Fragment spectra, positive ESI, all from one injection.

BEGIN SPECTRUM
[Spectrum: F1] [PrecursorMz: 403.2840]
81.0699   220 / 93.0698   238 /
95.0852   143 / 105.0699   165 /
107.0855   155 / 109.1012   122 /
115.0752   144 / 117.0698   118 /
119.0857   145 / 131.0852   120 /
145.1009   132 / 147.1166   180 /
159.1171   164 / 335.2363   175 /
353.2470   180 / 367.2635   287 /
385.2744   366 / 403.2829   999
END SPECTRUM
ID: Ion formula C25H39O4+; adduct and structure open. Estimated probability 1.00. RT 415 s.
Annotated peaks: 81.0699: C6H9+; 93.0698: C7H9+; 95.0852: C7H11+; 105.0699: C8H9+; 107.0855: C8H11+; 109.1012: C8H13+; 115.0752: C6H11O2+; 117.0698: C9H9+; 119.0857: C9H11+; 131.0852: C10H11+; 145.1009: C11H13+; 147.1166: C11H15+; 159.1171: C12H15+; 335.2363: C24H31O+; 353.2470: C24H33O2+; 367.2635: C25H35O2+; 403.2829: C25H39O4+ precursor

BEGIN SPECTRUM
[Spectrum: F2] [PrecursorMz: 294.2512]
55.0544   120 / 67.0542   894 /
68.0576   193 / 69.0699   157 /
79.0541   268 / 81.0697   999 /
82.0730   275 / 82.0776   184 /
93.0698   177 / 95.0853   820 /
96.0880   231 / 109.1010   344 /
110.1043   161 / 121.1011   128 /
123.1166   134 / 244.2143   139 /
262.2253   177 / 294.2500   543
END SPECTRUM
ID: A weak lead: FA 18:3 methyl ester, C19H32O2, [M+H]+. The selected precursor is its M+1 isotope peak. Estimated probability 0.57. RT 564 s.

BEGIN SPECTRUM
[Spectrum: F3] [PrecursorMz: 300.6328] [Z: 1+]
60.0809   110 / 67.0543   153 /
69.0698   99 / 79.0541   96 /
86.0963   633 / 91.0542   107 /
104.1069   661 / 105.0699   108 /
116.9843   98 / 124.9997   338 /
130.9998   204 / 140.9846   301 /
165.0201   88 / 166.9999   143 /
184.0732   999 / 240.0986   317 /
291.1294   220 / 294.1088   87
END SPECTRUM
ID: By mass alone: 91.0542 C7H7+, 86.0963 C5H12N+, 79.0541 C6H7+, 69.0698 C5H9+, 67.0543 C5H7+, 60.0809 C3H10N+. RT 439 s.

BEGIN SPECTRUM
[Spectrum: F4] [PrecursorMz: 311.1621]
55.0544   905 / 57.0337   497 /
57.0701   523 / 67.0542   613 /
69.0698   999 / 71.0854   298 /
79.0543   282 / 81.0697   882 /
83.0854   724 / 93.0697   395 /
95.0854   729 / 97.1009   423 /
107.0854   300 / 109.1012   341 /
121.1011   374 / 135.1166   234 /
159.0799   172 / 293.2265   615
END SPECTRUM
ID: By mass alone: 135.1166 C10H15+, 121.1011 C9H13+, 109.1012 C8H13+, 107.0854 C8H11+, 97.1009 C7H13+, 95.0854 C7H11+, 93.0697 C7H9+, 83.0854 C6H11+, 81.0697 C6H9+, 79.0543 C6H7+, 71.0854 C5H11+, 69.0698 C5H9+, 67.0542 C5H7+, 57.0701 C4H9+, 57.0337 C3H5O+, 55.0544 C4H7+. Tentative formulas, best first: C13H28O6P+ 0.30. RT 492 s.

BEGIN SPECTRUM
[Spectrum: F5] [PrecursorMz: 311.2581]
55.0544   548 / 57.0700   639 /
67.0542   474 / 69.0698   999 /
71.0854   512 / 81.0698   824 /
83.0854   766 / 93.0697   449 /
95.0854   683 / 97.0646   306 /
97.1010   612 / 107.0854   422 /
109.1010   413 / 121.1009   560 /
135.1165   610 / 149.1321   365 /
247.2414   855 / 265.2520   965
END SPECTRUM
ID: A weak lead: MG 16:1, C19H36O4, [M+H-H2O]+. Estimated probability 0.51. RT 593 s.
Annotated peaks: 55.0544: C4H7+; 57.0700: C4H9+; 67.0542: C5H7+; 69.0698: C5H9+; 71.0854: C5H11+; 81.0698: C6H9+; 83.0854: C6H11+; 93.0697: C7H9+; 95.0854: C7H11+; 97.0646: C6H9O+; 97.1010: C7H13+; 107.0854: C8H11+; 109.1010: C8H13+; 121.1009: C9H13+; 135.1165: C10H15+; 149.1321: C11H17+; 247.2414: C18H31+; 265.2520: C18H33O+

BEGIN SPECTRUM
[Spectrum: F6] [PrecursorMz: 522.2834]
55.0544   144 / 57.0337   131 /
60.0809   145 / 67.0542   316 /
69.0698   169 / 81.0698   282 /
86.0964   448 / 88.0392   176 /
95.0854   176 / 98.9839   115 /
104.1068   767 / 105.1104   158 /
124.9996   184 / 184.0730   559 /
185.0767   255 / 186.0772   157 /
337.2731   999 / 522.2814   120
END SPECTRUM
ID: A weak lead: LPS 18:2, C24H44NO9P, [M+H]+. Estimated probability 0.68. RT 449 s.
Annotated peaks: 55.0544: C4H7+; 57.0337: C3H5O+; 60.0809: C3H10N+; 67.0542: C5H7+; 69.0698: C5H9+; 81.0698: C6H9+; 86.0964: C5H12N+; 88.0392: C3H6NO2+; 95.0854: C7H11+; 98.9839: H4O4P+; 104.1068: C5H14NO+; 124.9996: C2H6O4P+; 184.0730: C5H15NO4P+; 337.2731: C21H37O3+; 522.2814: C24H45NO9P+ precursor

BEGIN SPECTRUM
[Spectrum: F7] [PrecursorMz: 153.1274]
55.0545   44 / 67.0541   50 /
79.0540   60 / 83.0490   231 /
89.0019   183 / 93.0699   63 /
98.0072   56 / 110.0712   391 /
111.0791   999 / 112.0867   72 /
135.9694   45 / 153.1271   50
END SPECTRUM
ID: Ion formula C10H17O+; adduct and structure open. RT 531 s.

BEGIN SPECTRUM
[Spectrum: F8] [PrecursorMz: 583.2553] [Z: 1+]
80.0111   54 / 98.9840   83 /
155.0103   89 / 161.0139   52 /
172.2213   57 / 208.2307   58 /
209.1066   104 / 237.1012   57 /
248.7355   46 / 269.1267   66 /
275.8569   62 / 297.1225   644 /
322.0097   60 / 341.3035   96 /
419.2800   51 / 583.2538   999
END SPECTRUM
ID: Ion C33H35N4O6+, likely [M+H]+ of C33H34N4O6; structure open. Estimated probability 0.72. RT 365 s.
Annotated peaks: 209.1066: C14H13N2+; 237.1012: C15H13N2O+; 297.1225: C17H17N2O3+; 583.2538: C33H35N4O6+ precursor

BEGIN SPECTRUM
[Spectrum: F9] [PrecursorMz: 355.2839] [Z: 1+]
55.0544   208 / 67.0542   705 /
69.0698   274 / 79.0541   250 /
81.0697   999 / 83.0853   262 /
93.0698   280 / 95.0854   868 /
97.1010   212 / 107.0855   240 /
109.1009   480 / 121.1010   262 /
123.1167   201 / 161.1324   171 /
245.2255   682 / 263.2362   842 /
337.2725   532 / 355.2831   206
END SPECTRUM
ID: Ion C21H39O4+, likely [M+H]+ of C21H38O4; structure open. Estimated probability 0.96. RT 552 s.
Annotated peaks: 55.0544: C4H7+; 67.0542: C5H7+; 69.0698: C5H9+; 79.0541: C6H7+; 81.0697: C6H9+; 83.0853: C6H11+; 93.0698: C7H9+; 95.0854: C7H11+; 97.1010: C7H13+; 107.0855: C8H11+; 109.1009: C8H13+; 121.1010: C9H13+; 123.1167: C9H15+; 161.1324: C12H17+; 245.2255: C18H29+; 263.2362: C18H31O+; 337.2725: C21H37O3+; 355.2831: C21H39O4+ precursor

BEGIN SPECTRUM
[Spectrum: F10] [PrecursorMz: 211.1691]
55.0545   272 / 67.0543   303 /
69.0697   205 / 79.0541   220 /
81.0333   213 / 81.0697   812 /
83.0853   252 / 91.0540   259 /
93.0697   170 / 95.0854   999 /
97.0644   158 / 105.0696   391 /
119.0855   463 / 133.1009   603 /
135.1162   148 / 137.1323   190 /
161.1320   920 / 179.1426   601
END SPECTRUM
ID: A weak lead: FA 12:2 methyl ester, C13H22O2, [M+H]+. Estimated probability 0.52. RT 563 s.
Annotated peaks: 55.0545: C4H7+; 67.0543: C5H7+; 69.0697: C5H9+; 79.0541: C6H7+; 81.0333: C5H5O+; 81.0697: C6H9+; 83.0853: C6H11+; 91.0540: C7H7+; 93.0697: C7H9+; 95.0854: C7H11+; 97.0644: C6H9O+; 105.0696: C8H9+; 133.1009: C10H13+; 135.1162: C10H15+; 137.1323: C10H17+; 161.1320: C12H17+; 179.1426: C12H19O+

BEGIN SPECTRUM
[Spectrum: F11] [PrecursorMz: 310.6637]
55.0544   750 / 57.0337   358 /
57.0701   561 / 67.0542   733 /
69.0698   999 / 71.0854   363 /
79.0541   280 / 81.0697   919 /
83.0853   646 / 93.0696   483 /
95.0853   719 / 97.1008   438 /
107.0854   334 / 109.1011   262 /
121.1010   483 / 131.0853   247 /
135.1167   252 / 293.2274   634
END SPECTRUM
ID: By mass alone: 109.1011 C8H13+, 107.0854 C8H11+, 97.1008 C7H13+, 95.0853 C7H11+, 93.0696 C7H9+, 83.0853 C6H11+, 81.0697 C6H9+, 79.0541 C6H7+, 71.0854 C5H11+, 69.0698 C5H9+, 67.0542 C5H7+, 57.0701 C4H9+, 57.0337 C3H5O+, 55.0544 C4H7+. RT 492 s.

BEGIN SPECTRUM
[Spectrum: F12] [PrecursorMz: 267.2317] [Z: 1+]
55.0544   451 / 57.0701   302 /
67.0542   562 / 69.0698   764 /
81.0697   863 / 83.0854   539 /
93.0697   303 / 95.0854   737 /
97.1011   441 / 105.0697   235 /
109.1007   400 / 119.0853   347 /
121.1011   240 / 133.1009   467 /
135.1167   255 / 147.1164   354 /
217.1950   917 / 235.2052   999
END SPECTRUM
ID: Ion formula C17H31O2+; adduct and structure open. Estimated probability 1.00. RT 534 s.
Annotated peaks: 55.0544: C4H7+; 57.0701: C4H9+; 67.0542: C5H7+; 69.0698: C5H9+; 81.0697: C6H9+; 83.0854: C6H11+; 93.0697: C7H9+; 95.0854: C7H11+; 97.1011: C7H13+; 105.0697: C8H9+; 109.1007: C8H13+; 119.0853: C9H11+; 121.1011: C9H13+; 133.1009: C10H13+; 135.1167: C10H15+; 217.1950: C16H25+; 235.2052: C16H27O+

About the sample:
Organism: Mus musculus
Acquired on: Q Exactive
Dataset: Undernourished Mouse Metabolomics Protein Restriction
